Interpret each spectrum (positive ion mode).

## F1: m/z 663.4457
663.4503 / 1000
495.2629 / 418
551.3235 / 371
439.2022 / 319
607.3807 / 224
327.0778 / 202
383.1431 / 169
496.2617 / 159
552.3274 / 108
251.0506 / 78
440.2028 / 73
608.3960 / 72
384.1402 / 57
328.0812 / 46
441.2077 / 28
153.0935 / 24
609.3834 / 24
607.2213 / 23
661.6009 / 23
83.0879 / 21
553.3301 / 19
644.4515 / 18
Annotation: [M+H]+ of C42H63O4P; a weak lead is Tris(2,4-di-tert-butylphenyl)phosphate, CC(C)(C)c1ccc(OP(=O)(Oc2ccc(C(C)(C)C)cc2C(C)(C)C)Oc2ccc(C(C)(C)C)cc2C(C)(C)C)c(C(C)(C)C)c1 or something close to it. Retention 9.8 min.
Peak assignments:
327.0778 C18H16O4P+
383.1431 C22H24O4P+
439.2022 C26H32O4P+
495.2629 C30H40O4P+
663.4503 precursor
Chance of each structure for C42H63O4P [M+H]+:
Tris(2,4-di-tert-butylphenyl)phosphate, CC(C)(C)c1ccc(OP(=O)(Oc2ccc(C(C)(C)C)cc2C(C)(C)C)Oc2ccc(C(C)(C)C)cc2C(C)(C)C)c(C(C)(C)C)c1 (17%)
tris(3,5-ditert-butylphenyl) phosphate, CC(C)(C)c1cc(OP(=O)(Oc2cc(C(C)(C)C)cc(C(C)(C)C)c2)Oc2cc(C(C)(C)C)cc(C(C)(C)C)c2)cc(C(C)(C)C)c1 (6%)
tris(3,4-ditert-butylphenyl) phosphate, CC(C)(C)c1ccc(OP(=O)(Oc2ccc(C(C)(C)C)c(C(C)(C)C)c2)Oc2ccc(C(C)(C)C)c(C(C)(C)C)c2)cc1C(C)(C)C (5%)
tris(2,5-ditert-butylphenyl) phosphate, CC(C)(C)c1ccc(C(C)(C)C)c(OP(=O)(Oc2cc(C(C)(C)C)ccc2C(C)(C)C)Oc2cc(C(C)(C)C)ccc2C(C)(C)C)c1 (4%)
none of these (68%)

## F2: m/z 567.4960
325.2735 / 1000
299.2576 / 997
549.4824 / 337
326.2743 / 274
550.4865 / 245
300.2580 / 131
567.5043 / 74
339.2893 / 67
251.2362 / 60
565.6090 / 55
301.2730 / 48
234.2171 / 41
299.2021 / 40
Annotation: Best ion formula, uncertain: C35H67O5+. Retention 8.7 min.
Peak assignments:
251.2362 C17H31O+
299.2576 C18H35O3+
301.2730 C18H37O3+
325.2735 C20H37O3+
339.2893 C21H39O3+
567.5043 precursor

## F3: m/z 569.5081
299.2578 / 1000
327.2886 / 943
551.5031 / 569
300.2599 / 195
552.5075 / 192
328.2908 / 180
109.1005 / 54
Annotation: Best ion formula, uncertain: C35H69O5+. Retention 9.0 min.
Peak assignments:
109.1005 C8H13+
299.2578 C18H35O3+
327.2886 C20H39O3+
551.5031 C35H67O4+ (H2O lost)

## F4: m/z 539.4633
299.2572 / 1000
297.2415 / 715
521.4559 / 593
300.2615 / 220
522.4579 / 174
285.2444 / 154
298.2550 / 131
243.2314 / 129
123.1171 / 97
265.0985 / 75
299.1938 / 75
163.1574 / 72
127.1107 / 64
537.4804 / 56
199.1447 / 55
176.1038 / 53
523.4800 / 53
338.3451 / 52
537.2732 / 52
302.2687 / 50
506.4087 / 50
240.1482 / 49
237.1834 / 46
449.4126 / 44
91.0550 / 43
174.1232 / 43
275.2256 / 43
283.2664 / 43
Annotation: Best ion formula, uncertain: C33H63O5+. Retention 8.3 min.
Peak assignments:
91.0550 C7H7+
123.1171 C9H15+
127.1107 C8H15O+
237.1834 C15H25O2+
243.2314 C15H31O2+
283.2664 C18H35O2+
285.2444 C17H33O3+
297.2415 C18H33O3+
299.2572 C18H35O3+
449.4126 C33H53+ (H10O5 lost)
521.4559 C33H61O4+ (H2O lost)

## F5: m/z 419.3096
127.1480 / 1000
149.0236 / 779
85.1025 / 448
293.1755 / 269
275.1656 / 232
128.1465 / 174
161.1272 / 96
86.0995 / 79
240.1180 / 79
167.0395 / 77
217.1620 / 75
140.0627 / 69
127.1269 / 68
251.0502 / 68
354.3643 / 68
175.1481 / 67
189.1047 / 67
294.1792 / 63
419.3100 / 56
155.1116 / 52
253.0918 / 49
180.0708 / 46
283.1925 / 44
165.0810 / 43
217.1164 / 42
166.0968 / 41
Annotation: [M+H]+ of C26H42O4; a weak lead is Diisononyl phthalate, CC(C)CCCCCCOC(=O)c1ccccc1C(=O)OCCCCCCC(C)C or something close to it. Class: Benzene and substituted derivatives. Retention 8.5 min.
Peak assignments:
85.1025 C6H13+
127.1480 C9H19+
149.0236 C8H5O3+
175.1481 C13H19+
275.1656 C17H23O3+
283.1925 C16H27O4+
293.1755 C17H25O4+
Chance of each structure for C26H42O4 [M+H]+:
Diisononyl phthalate, CC(C)CCCCCCOC(=O)c1ccccc1C(=O)OCCCCCCC(C)C (42%)
Bis(3,5,5-trimethylhexyl) phthalate, CC(CCOC(=O)c1ccccc1C(=O)OCCC(C)CC(C)(C)C)CC(C)(C)C (6%)
Di(2,6-dimethyl-4-heptyl) phthalate, CC(C)CC(CC(C)C)OC(=O)c1ccccc1C(=O)OC(CC(C)C)CC(C)C (3%)
bis(4,6-dimethylheptyl) benzene-1,2-dicarboxylate, CC(C)CC(C)CCCOC(=O)c1ccccc1C(=O)OCCCC(C)CC(C)C (3%)
none of these (46%)

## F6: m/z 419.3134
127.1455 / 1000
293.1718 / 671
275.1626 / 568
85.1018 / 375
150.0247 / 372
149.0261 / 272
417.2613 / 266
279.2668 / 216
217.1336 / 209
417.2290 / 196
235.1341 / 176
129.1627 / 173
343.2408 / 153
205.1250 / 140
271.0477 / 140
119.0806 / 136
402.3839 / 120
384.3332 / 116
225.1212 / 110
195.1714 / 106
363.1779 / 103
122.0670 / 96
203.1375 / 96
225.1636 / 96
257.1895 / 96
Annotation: Best ion formula, uncertain: C26H43O4+. Much of the strong signal is not assigned to this ion. Retention 8.5 min.

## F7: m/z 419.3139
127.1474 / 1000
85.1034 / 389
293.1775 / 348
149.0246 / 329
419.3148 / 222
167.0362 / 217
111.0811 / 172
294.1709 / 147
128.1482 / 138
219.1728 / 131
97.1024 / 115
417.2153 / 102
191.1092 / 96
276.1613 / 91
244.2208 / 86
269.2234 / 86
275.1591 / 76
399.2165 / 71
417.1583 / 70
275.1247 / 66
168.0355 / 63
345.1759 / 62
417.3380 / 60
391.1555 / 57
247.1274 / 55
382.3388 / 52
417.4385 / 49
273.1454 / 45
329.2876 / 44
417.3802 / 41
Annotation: Ion C26H43O4+, likely [M+H]+ of C26H42O4; structure open. Class: Benzene and substituted derivatives. Retention 8.5 min.
Peak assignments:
97.1024 C7H13+
111.0811 C7H11O+
127.1474 C9H19+
149.0246 C8H5O3+
219.1728 C15H23O+
293.1775 C17H25O4+
329.2876 C23H37O+ (C3H6O3 lost)
419.3148 precursor

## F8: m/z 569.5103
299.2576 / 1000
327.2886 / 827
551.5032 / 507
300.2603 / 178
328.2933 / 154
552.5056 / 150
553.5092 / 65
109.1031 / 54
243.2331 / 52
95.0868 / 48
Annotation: Best ion formula, uncertain: C35H69O5+. Retention 9.0 min.
Peak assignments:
95.0868 C7H11+
109.1031 C8H13+
243.2331 C15H31O2+
299.2576 C18H35O3+
327.2886 C20H39O3+
551.5032 C35H67O4+ (H2O lost)

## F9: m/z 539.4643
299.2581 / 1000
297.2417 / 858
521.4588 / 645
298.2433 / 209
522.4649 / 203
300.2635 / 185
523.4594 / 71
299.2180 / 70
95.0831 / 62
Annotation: Best ion formula, uncertain: C33H63O5+. Retention 8.3 min.
Peak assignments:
297.2417 C18H33O3+
299.2581 C18H35O3+
521.4588 C33H61O4+ (H2O lost)

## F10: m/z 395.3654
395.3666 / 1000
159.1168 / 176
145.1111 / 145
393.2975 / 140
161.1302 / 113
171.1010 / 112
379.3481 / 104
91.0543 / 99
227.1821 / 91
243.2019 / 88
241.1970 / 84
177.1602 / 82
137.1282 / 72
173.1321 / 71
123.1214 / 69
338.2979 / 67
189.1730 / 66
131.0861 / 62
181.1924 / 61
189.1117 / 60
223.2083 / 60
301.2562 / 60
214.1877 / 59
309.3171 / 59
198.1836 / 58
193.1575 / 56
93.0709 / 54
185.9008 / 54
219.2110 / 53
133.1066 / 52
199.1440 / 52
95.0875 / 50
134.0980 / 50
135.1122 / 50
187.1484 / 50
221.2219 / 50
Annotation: Best ion formula, uncertain: C29H47+. The call may need more than this one scan. Retention 8.3 min.

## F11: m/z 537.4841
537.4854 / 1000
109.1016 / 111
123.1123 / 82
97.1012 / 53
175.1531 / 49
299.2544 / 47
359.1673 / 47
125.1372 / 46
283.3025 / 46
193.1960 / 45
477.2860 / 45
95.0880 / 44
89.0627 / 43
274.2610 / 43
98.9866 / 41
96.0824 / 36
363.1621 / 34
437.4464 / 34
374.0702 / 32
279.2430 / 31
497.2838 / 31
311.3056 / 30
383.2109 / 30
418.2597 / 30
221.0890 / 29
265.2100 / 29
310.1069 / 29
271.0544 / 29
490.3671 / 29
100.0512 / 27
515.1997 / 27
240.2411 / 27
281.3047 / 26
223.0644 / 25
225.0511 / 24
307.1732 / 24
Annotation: Best ion formula, uncertain: C34H65O4+. Retention 8.8 min.

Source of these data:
Organism or sample type: Staphylococcus aureus
Instrument: maXis
Preparation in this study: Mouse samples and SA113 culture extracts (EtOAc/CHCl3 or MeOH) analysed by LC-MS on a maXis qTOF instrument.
Run details: extract: methanol; strain: SA113
Project: Staphylococcus aureus SA113 - Mice atopic dermatitis experiments
